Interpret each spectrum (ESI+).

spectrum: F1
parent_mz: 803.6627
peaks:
  109.102: 119  # C8H13+
  184.075: 999  # C12H10NO+
  185.075: 117
  202.101: 75
  227.093: 124
  227.153: 99
  312.234: 108  # C21H30NO+
  323.257: 148  # C20H35O3+
  326.852: 75
  347.231: 115  # C20H31N2O3+
  371.204: 77
  448.257: 82
  471.026: 99
  477.194: 137
  507.438: 150
  526.296: 88
  567.007: 108
  571.000: 93
  621.622: 82
  659.580: 80
  686.918: 126
  687.632: 95
  703.668: 117
  732.379: 95
  745.070: 84
  754.355: 146
  760.395: 77
  803.659: 110  # C45H92N2O7P+ (precursor)
-> Tentative composition C45H92N2O7P+. Elutes at 7.4 min.

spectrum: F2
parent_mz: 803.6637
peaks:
  70.957: 93
  94.035: 79
  184.074: 999  # C5H15NO4P+
  184.123: 79
  185.074: 160
  239.233: 85
  242.290: 102
  264.268: 85  # C18H34N+
  284.163: 60
  293.129: 106
  323.329: 61  # C22H43O+
  455.271: 71
  457.713: 71
  465.340: 58
  507.810: 69
  545.164: 66
  587.254: 100
  605.546: 72
  659.599: 74
  660.619: 102
  661.606: 79
  662.599: 58
  670.919: 93
  683.494: 64
  742.587: 60
  749.080: 58
  769.582: 58
  800.598: 72
-> Probably SM 40:1;O3, C45H91N2O7P, as [M+H]+. Estimated probability 0.74. Elutes at 7.4 min.

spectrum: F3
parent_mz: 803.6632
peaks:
  110.109: 95
  125.000: 81  # C2H6O4P+
  135.007: 71
  165.898: 114
  184.075: 999
  185.078: 136
  185.103: 69  # C5H18N2O3P+
  252.905: 48
  316.782: 67
  337.273: 61  # C21H37O3+
  386.103: 77
  403.812: 66
  454.156: 53
  485.169: 53
  486.961: 50
  500.970: 61
  576.618: 46
  613.728: 50
  659.587: 50
  660.597: 45
  668.953: 49
  702.352: 46
  715.127: 53
  716.190: 52
  727.169: 50
  757.689: 53
  764.907: 50
  795.662: 46
-> Tentative composition C45H92N2O7P+. Estimated probability 0.74. Elutes at 7.6 min.

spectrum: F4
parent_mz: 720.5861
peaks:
  89.039: 140  # C7H5+
  109.104: 133
  125.000: 63  # C2H6O4P+
  126.056: 93  # C6H8NO2+
  184.076: 999  # C12H10NO+
  184.904: 87
  185.083: 190
  287.174: 121
  308.303: 64
  314.208: 72  # C13H33NO5P+
  339.295: 66
  386.772: 66
  470.845: 114
  482.363: 68  # C24H53NO6P+
  485.288: 93
  487.401: 63
  488.094: 104
  511.176: 70
  577.536: 63
  579.534: 91  # C37H71O4+
  603.611: 93
  605.546: 135
  622.029: 70
  663.618: 99
  666.473: 106
  677.433: 80
  703.454: 68
  720.582: 74
-> Ion C40H83NO7P+, likely [M+H]+ of C40H82NO7P; structure open. Estimated probability 0.74. Elutes at 8.6 min.

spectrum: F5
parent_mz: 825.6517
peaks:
  86.099: 154
  105.973: 61
  108.085: 82
  125.911: 83
  127.830: 67
  146.984: 62  # C4H4O4P+
  183.786: 64
  184.076: 999  # C12H10NO+
  333.284: 49
  383.281: 65
  433.284: 73
  441.027: 65
  540.256: 53
  572.013: 62
  577.517: 68
  642.581: 100  # C42H76NO3+
  655.689: 73  # C45H87N2+
  689.650: 119
  703.655: 48
  727.605: 60  # C43H84O6P+ loss of C4H6N2O
  766.599: 77
  767.584: 65
  780.529: 53
  811.684: 82
  822.035: 56
  823.312: 61
  823.683: 48
  825.650: 122  # C47H90N2O7P+ (precursor)
-> Ion C47H90N2O7P+, likely [M+NH4]+ of C47H86NO7P; structure open. Estimated probability 0.74. Elutes at 8.7 min.

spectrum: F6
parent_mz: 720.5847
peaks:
  109.097: 85
  125.000: 133  # C2H6O4P+
  130.065: 85  # C9H8N+
  132.101: 113  # C6H14NO2+
  158.093: 115
  184.073: 999  # C5H15NO4P+
  189.013: 89
  209.188: 78
  244.849: 78
  248.020: 80
  267.263: 85
  282.276: 111
  332.874: 102
  353.273: 80
  427.955: 80
  459.114: 85
  467.534: 76
  470.992: 78
  482.360: 109  # C24H53NO6P+
  577.512: 130
  577.549: 98
  579.534: 83  # C37H71O4+
  589.386: 74
  604.544: 80  # C35H75NO4P+
  606.569: 106
  621.538: 98  # C39H74O3P+ loss of CH9NO4
  704.451: 96
  720.594: 126  # C40H83NO7P+ (precursor)
-> A weak lead: PC O-32:0, C40H82NO7P, [M+H]+. This scan alone may not settle the call. Estimated probability 0.60. Elutes at 9.0 min.

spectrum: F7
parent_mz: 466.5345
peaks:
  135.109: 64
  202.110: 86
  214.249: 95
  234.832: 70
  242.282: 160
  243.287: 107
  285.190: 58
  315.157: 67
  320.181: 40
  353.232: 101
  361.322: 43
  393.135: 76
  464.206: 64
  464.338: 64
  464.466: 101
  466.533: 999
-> Tentative composition C32H68N+. Elutes at 9.1 min.

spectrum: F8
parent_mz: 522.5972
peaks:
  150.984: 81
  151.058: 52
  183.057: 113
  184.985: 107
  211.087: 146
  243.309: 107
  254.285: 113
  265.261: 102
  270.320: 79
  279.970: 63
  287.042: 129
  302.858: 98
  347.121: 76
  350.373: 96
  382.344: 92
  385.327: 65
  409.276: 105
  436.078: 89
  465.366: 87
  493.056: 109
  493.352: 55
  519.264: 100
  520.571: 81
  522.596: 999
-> Tentative composition C36H76N+. This scan alone may not settle the call. Elutes at 9.1 min.

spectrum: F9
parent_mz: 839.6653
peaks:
  86.101: 151
  164.011: 123  # C4H7NO4P+
  184.076: 999  # C12H10NO+
  186.214: 149
  244.840: 153
  293.286: 107  # C20H37O+
  299.133: 112
  300.903: 107
  301.113: 101
  339.189: 123
  365.007: 96
  366.144: 128
  385.233: 96
  485.134: 117
  579.520: 101  # C32H72N2O4P+
  579.582: 117
  587.558: 155
  652.588: 114
  653.602: 167
  654.632: 158
  656.617: 117
  657.594: 96
  722.552: 103  # C42H77NO6P+
  780.590: 302  # C45H83NO7P+ loss of C3H9N
  781.601: 110
  782.593: 96
  823.717: 101
  835.665: 107
-> A weak lead: PC O-40:5, C48H88NO7P, [M+NH4]+. Estimated probability 0.68. Elutes at 9.2 min.

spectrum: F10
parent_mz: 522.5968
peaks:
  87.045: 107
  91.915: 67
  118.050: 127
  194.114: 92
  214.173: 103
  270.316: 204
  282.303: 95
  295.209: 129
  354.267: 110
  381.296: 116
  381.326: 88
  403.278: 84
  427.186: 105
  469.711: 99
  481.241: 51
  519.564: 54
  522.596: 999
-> Tentative composition C36H76N+. Elutes at 9.2 min.

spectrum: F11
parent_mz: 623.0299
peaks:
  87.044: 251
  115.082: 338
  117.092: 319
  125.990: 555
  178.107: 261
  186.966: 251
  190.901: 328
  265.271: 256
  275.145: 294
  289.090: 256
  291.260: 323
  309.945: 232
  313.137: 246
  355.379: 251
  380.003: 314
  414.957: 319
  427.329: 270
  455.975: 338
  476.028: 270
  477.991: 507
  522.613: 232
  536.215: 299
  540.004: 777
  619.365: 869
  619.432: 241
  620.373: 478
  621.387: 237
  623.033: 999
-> Fragments with one fitting formula: 117.092 C6H13O2+, 87.044 C4H7O2+. Elutes at 10.1 min.

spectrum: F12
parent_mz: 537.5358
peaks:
  107.087: 96  # C8H11+
  114.095: 93
  151.148: 108  # C11H19+
  253.039: 88
  256.266: 94
  257.268: 103
  264.268: 134  # C18H34N+
  281.294: 106  # C18H37N2+
  281.743: 91
  282.227: 131
  282.279: 999  # C18H36NO+
  282.321: 134
  283.281: 190
  284.297: 87  # C18H38NO+
  297.338: 84
  299.308: 302  # C18H39N2O+
  309.112: 126
  310.109: 88
  319.800: 79
  320.793: 84
  349.893: 84
  363.780: 82
  382.811: 96
  426.817: 87
  460.858: 84
  499.273: 222
  521.538: 84
  537.535: 80  # C34H69N2O2+ (precursor)
-> Tentative composition C34H69N2O2+. Estimated probability 0.60. Elutes at 10.3 min.
Ranked candidates for C34H68N2O2 [M+H]+: 0.29 N-[2-(hexadecanoylamino)ethyl]hexadecanamide, CCCCCCCCCCCCCCCC(=O)NCCNC(=O)CCCCCCCCCCCCCCC | 0.03 2-hexyl-N-[2-(2-hexyldecanoylamino)ethyl]decanamide, CCCCCCCCC(CCCCCC)C(=O)NCCNC(=O)C(CCCCCC)CCCCCCCC | 0.68 not listed

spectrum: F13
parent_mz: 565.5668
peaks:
  281.297: 160  # C18H37N2+
  282.280: 999  # C18H36NO+
  282.333: 32
  283.282: 191
  284.289: 31
  299.305: 149  # C18H39N2O+
  300.309: 37
  309.327: 164  # C20H41N2+
  310.312: 744  # C20H40NO+
  311.314: 134
  312.318: 55
  327.337: 199  # C20H43N2O+
  565.568: 96  # C36H73N2O2+ (precursor)
-> Likely N-[2-(hexadecanoylamino)ethyl]octadecanamide, CCCCCCCCCCCCCCCCCC(=O)NCCNC(=O)CCCCCCCCCCCCCCC or a close isomer (C36H72N2O2, [M+H]+). Estimated probability 0.72. Elutes at 10.4 min.
Ranked candidates for C36H72N2O2 [M+H]+: 0.72 N-[2-(hexadecanoylamino)ethyl]octadecanamide, CCCCCCCCCCCCCCCCCC(=O)NCCNC(=O)CCCCCCCCCCCCCCC | 0.28 not listed

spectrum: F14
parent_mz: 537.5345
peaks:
  253.262: 46  # C16H33N2+
  254.284: 41  # C17H36N+
  264.272: 42
  281.295: 171  # C18H37N2+
  282.279: 999  # C18H36NO+
  283.285: 175
  284.291: 36
  299.305: 207  # C18H39N2O+
  300.313: 45
  309.319: 40
  311.290: 31
  499.273: 36
-> [M+H]+ of C34H68N2O2; a weak lead is N-[2-(hexadecanoylamino)ethyl]hexadecanamide, CCCCCCCCCCCCCCCC(=O)NCCNC(=O)CCCCCCCCCCCCCCC or something close to it. Class: Fatty Acyls. Estimated probability 0.64. Elutes at 10.4 min.
Ranked candidates for C34H68N2O2 [M+H]+: 0.64 N-[2-(hexadecanoylamino)ethyl]hexadecanamide, CCCCCCCCCCCCCCCC(=O)NCCNC(=O)CCCCCCCCCCCCCCC | 0.36 not listed

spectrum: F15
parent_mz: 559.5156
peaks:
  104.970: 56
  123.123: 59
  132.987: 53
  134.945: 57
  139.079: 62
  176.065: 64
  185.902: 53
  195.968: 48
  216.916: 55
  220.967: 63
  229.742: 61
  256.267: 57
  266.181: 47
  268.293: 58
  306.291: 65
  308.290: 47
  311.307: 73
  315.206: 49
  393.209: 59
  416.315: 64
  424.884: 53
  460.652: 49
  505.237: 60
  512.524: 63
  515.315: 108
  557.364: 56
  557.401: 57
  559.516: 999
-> Ion formula C34H68N2NaO2+; adduct and structure open. Another ion of the same compound would help confirm this. Elutes at 10.4 min.

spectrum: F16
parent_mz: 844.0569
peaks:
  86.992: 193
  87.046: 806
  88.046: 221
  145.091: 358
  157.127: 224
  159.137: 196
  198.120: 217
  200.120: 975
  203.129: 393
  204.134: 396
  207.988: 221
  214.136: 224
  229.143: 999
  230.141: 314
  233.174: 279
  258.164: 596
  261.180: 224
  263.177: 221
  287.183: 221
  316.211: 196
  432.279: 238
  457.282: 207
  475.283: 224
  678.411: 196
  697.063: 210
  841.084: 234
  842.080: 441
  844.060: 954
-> No confident match or formula. Elutes at 10.9 min.

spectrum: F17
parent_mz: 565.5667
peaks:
  107.054: 89
  118.868: 99
  158.128: 87
  190.898: 125
  216.174: 96  # C15H22N+
  275.788: 108
  280.716: 127
  281.219: 117
  282.278: 884  # C18H36NO+
  283.281: 230
  283.313: 166  # C18H39N2+
  284.294: 105  # C18H38NO+
  299.306: 331  # C18H39N2O+
  300.310: 108
  309.324: 326  # C20H41N2+
  310.245: 101
  310.312: 999  # C20H40NO+
  310.372: 111
  311.317: 293
  327.338: 231  # C20H43N2O+
  378.958: 94
  417.240: 86
  447.353: 82
  492.562: 82
  561.337: 86
  562.326: 91
  562.407: 89
  563.347: 86
-> Tentative composition C36H73N2O2+. Estimated probability 0.67. Elutes at 10.9 min.
Ranked candidates for C36H72N2O2 [M+H]+: 0.29 N-[2-(hexadecanoylamino)ethyl]octadecanamide, CCCCCCCCCCCCCCCCCC(=O)NCCNC(=O)CCCCCCCCCCCCCCC | 0.09 N-[4-(hexadecanoylamino)butyl]hexadecanamide, CCCCCCCCCCCCCCCC(=O)NCCCCNC(=O)CCCCCCCCCCCCCCC | 0.62 not listed

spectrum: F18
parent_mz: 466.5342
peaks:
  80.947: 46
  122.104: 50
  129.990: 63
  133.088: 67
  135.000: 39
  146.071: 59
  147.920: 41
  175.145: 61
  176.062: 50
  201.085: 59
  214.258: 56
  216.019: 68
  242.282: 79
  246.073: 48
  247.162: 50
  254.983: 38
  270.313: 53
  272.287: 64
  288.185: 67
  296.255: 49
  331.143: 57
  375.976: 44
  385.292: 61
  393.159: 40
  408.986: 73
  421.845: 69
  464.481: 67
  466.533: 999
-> Tentative composition C32H68N+. Elutes at 11.2 min.

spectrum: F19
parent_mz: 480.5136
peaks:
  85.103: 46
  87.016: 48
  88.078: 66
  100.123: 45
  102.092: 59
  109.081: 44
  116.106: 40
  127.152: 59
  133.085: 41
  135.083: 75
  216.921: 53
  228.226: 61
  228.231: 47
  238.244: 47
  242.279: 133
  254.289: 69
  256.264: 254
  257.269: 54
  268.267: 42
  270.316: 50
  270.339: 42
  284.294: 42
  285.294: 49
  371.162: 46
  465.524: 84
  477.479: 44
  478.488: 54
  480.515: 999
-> Tentative composition C32H66NO+. Elutes at 11.7 min.

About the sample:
Mass spectrometer: maXis
Run type: blank
Dataset: CF Strains ASM Media
Repository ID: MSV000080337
